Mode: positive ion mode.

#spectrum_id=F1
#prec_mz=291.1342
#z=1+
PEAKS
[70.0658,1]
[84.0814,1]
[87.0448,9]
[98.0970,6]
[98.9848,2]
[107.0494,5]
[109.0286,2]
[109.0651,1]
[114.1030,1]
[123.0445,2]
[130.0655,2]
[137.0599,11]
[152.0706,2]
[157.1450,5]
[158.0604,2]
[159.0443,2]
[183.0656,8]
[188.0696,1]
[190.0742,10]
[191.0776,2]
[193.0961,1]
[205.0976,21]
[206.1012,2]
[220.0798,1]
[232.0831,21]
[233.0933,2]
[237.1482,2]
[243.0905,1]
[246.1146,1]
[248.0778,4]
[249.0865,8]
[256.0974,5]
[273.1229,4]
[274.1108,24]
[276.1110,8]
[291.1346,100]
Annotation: Likely formula C15H18N2O4 ([M+H]+, ion C15H19N2O4+). Estimated probability 0.75. RT 5.1 min.
Fragment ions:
  70.0658 = C4H8N+
  84.0814 = C5H10N+
  87.0448 = C4H7O2+
  98.0970 = C6H12N+ (loss of C9H7NO4)
  107.0494 = C7H7O+ (loss of C8H12N2O3)
  109.0286 = C6H5O2+ (loss of C9H14N2O2)
  109.0651 = C7H9O+ (loss of C8H10N2O3)
  123.0445 = C7H7O2+ (loss of C8H12N2O2)
  130.0655 = C9H8N+ (loss of C6H11NO4)
  137.0599 = C8H9O2+ (loss of C7H10N2O2)
  152.0706 = C8H10NO2+ (loss of C7H9NO2)
  158.0604 = C10H8NO+ (loss of C5H11NO3)
  159.0443 = C10H7O2+ (loss of C5H12N2O2)
  183.0656 = C9H11O4+ (loss of C6H8N2)
  190.0742 = C10H10N2O2+•
  205.0976 = C11H13N2O2+ (loss of C4H6O2)
  233.0933 = C12H13N2O3+ (loss of C3H6O)
  256.0974 = C15H14NO3+ (loss of H2O + NH3)
  276.1110 = C14H16N2O4+•
  291.1346 = C15H19N2O4+ precursor

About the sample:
Sample origin: Cyrtopodium glutiniferum
Acquired on: Q Exactive Plus
Preparation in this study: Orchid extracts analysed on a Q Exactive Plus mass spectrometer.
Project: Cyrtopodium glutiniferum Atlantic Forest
